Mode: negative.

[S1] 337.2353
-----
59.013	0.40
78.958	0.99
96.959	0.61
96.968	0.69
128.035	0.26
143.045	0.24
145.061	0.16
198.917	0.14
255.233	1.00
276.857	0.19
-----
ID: Low-mass fragments fit 128.035 C5H6NO3-, 59.013 C2H3O2-.

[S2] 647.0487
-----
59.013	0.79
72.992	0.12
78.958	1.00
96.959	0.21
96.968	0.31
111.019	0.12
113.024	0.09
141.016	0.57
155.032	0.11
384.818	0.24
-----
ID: Low-mass fragments fit 113.024 C5H5O3-, 111.019 C4H3N2O2-, 59.013 C2H3O2-.

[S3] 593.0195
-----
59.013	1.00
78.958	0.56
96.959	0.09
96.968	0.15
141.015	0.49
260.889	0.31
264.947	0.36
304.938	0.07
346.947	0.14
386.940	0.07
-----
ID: Reads as inorganic or metal-containing ion.

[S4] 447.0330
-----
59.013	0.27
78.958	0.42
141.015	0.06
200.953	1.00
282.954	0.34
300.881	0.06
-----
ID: Reads as inorganic or metal-containing ion.

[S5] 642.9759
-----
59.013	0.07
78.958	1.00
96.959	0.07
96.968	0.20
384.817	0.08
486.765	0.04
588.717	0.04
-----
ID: Reads as inorganic or metal-containing ion.

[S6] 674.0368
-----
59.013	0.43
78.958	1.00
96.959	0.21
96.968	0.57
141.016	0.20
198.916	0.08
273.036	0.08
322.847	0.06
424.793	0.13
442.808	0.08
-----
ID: Reads as inorganic or metal-containing ion.

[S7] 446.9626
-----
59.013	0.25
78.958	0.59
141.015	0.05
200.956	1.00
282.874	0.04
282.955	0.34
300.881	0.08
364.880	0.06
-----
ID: Reads as inorganic or metal-containing ion.

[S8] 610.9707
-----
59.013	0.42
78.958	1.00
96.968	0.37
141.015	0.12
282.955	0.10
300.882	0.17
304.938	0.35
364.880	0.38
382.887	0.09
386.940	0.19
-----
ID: Reads as inorganic or metal-containing ion.

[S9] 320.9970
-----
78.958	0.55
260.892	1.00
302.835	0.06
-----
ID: Reads as inorganic or metal-containing ion.

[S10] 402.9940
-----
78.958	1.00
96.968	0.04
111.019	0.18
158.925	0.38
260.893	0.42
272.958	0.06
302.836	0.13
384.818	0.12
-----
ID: Likely Uridine 5'-diphosphate, O=c1ccn(C2OC(COP(=O)(O)OP(=O)(O)O)C(O)C2O)c(=O)[nH]1 (C9H14N2O12P2, [M-H]-).
Chance of each structure for C9H14N2O12P2 [M-H]-: Uridine 5'-diphosphate, O=c1ccn(C2OC(COP(=O)(O)OP(=O)(O)O)C(O)C2O)c(=O)[nH]1: 0.86; something else: 0.14
Peak formulas, by exact mass: 78.958 O3P- metaphosphate; 96.968 H2O4P- dihydrogen phosphate; 111.019 C4H3N2O2-

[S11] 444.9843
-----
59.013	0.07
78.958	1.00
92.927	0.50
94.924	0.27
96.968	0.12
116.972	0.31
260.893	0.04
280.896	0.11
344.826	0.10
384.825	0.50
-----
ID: Reads as inorganic or metal-containing ion.

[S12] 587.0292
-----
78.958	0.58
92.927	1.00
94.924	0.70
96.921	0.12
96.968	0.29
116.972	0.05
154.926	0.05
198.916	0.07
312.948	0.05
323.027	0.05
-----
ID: Ion formula C15H22N2NaO17P2-; adduct and structure open. Another ion of the same compound would help confirm this. Some main peaks are unassigned, so the spectrum may be mixed.

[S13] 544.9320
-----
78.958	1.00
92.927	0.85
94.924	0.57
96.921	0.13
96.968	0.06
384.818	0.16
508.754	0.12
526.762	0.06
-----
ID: Reads as inorganic or metal-containing ion.

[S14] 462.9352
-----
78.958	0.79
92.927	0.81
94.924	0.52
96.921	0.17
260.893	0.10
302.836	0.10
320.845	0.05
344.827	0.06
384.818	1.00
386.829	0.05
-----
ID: Reads as inorganic or metal-containing ion.

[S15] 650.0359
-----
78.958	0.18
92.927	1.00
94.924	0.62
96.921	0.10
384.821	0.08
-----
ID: Reads as inorganic or metal-containing ion.

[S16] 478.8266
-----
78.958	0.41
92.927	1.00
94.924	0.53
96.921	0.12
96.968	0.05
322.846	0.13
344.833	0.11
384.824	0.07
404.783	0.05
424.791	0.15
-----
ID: Reads as inorganic or metal-containing ion.

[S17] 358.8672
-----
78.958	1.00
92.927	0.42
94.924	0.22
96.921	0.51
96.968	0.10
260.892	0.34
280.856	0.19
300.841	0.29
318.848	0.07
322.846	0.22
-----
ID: Reads as inorganic or metal-containing ion.

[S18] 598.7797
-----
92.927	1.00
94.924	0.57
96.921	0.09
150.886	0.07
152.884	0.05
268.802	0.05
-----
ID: Reads as inorganic or metal-containing ion.

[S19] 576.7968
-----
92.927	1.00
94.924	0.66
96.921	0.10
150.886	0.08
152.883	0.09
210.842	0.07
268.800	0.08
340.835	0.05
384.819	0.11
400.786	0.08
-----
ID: Reads as inorganic or metal-containing ion.

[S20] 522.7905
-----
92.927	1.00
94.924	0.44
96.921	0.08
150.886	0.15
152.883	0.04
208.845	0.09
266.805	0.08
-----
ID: Reads as inorganic or metal-containing ion.

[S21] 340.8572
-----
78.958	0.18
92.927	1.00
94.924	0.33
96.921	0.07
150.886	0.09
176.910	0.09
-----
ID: Reads as inorganic or metal-containing ion.

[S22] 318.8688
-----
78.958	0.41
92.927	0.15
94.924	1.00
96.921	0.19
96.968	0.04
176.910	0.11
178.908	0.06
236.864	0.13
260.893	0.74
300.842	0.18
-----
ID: Reads as inorganic or metal-containing ion.

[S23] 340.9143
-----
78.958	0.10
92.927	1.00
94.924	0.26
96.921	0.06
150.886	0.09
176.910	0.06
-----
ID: Reads as inorganic or metal-containing ion.

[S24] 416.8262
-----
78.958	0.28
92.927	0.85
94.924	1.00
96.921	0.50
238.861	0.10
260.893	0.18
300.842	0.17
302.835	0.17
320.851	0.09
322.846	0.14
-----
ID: Reads as inorganic or metal-containing ion.

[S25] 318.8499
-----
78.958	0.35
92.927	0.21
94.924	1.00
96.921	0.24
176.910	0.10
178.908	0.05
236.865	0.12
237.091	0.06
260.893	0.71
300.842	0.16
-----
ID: Reads as inorganic or metal-containing ion.

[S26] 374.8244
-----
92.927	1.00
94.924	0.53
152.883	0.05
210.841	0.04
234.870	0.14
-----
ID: Reads as inorganic or metal-containing ion.

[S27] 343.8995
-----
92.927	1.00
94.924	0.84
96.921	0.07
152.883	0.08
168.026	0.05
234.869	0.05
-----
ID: Reads as inorganic or metal-containing ion.

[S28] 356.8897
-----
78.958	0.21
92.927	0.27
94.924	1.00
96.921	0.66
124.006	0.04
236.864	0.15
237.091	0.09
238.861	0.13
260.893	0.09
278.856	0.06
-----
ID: Reads as inorganic or metal-containing ion.

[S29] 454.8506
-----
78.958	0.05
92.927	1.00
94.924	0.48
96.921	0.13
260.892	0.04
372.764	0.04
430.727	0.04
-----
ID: Reads as inorganic or metal-containing ion.

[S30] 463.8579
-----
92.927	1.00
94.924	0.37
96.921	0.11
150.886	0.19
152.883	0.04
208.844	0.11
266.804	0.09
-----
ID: Reads as inorganic or metal-containing ion.

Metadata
Organism listed for the study: Rattus norvegicus
Acquired on: Thermo Q Exactive HF-X Orbitrap
Preparation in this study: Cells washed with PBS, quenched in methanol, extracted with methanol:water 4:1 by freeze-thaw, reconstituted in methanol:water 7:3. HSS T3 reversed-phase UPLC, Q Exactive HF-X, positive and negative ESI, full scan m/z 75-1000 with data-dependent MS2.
Sample metadata: method: negative ion mode, reversed phase HSS T3; material: Rat H9C2 cell line; chromatography: Reversed phase; ACQUITY UPLC HSS T3 (100 x 2.1mm,1.8um)
Dataset: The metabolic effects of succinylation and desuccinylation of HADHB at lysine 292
